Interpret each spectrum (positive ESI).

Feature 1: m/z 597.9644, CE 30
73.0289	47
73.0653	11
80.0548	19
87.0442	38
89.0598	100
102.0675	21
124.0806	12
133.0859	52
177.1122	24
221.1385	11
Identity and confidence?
Fragments with one fitting formula: 89.0598 C4H9O2+, 87.0442 C4H7O2+, 73.0653 C4H9O+, 73.0289 C3H5O2+. Possible markers: 89.0598 (polyethylene glycol unit). The spectrum may be mixed. Eluted at 11.2 min.

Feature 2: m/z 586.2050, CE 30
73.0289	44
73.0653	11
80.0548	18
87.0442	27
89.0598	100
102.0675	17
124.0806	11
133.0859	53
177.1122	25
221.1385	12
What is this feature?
Fragments with one fitting formula: 89.0598 C4H9O2+, 87.0442 C4H7O2+, 73.0653 C4H9O+, 73.0289 C3H5O2+. Possible markers: 89.0598 (polyethylene glycol unit). Tentative formulas, best first: C26H37NO12P+, score 0.12. The spectrum may be mixed. Eluted at 11.3 min.

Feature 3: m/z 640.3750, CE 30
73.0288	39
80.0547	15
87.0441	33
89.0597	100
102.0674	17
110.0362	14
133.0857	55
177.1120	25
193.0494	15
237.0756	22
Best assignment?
Fragments with one fitting formula: 89.0597 C4H9O2+, 87.0441 C4H7O2+, 73.0288 C3H5O2+. Possible markers: 89.0597 (polyethylene glycol unit). The spectrum may be mixed. Eluted at 11.4 min.

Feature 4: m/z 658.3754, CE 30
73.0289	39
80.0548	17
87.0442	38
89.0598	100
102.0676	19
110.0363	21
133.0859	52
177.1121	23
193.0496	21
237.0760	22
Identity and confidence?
Fragments with one fitting formula: 89.0598 C4H9O2+, 87.0442 C4H7O2+, 73.0289 C3H5O2+. Possible markers: 89.0598 (polyethylene glycol unit). The spectrum may be mixed. Eluted at 11.4 min.

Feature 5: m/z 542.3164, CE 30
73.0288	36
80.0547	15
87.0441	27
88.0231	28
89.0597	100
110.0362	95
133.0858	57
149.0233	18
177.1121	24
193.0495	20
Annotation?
Tentative formulas, best first: C24H48NO12+, score 0.58. If right, neutral C24H44O12, [M+NH4]+. Assuming C24H48NO12+: main product ions: 193.0495 C10H9O4+, 177.1121 C8H17O4+, 149.0233 C8H5O3+, 89.0597 C4H9O2+, 87.0441 C4H7O2+, 73.0288 C3H5O2+. The spectrum may be mixed. Eluted at 11.5 min.

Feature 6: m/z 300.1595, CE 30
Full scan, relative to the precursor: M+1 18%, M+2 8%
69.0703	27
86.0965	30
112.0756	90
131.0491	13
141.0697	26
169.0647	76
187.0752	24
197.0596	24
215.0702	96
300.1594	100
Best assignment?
[M+H]+ of C18H21NO3; best candidate, uncertain: O=C(C=CC=CC=Cc1ccc(O)c(O)c1)N1CCCCC1. Estimated probability 0.56. Eluted at 11.5 min.
Peaks: 69.0703 C5H9+; 86.0965 C5H12N+; 112.0756 C6H10NO+; 131.0491 C9H7O+; 141.0697 C11H9+; 169.0647 C12H9O+; 187.0752 C12H11O2+; 197.0596 C13H9O2+; 215.0702 C13H11O3+ (C5H11N lost); 300.1594 precursor
Possible structures for C18H21NO3 [M+H]+ (probability): O=C(C=CC=CC=Cc1ccc(O)c(O)c1)N1CCCCC1 56%; something else 44%

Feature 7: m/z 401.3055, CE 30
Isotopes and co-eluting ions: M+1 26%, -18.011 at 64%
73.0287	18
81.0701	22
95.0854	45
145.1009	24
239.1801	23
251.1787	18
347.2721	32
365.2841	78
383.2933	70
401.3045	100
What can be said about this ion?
Neutral losses: 2 H2O to 365.2841. Fragments with one fitting formula: 145.1009 C11H13+, 95.0854 C7H11+, 81.0701 C6H9+, 73.0287 C3H5O2+. Eluted at 11.6 min.

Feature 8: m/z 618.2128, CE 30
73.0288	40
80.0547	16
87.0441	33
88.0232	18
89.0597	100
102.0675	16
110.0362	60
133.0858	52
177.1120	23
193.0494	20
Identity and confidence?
Fragments with one fitting formula: 89.0597 C4H9O2+, 87.0441 C4H7O2+, 73.0288 C3H5O2+. Possible markers: 89.0597 (polyethylene glycol unit). The spectrum may be mixed. Eluted at 11.6 min.

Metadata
Instrument: Thermo Scientific Q Exactive Plus
Accession: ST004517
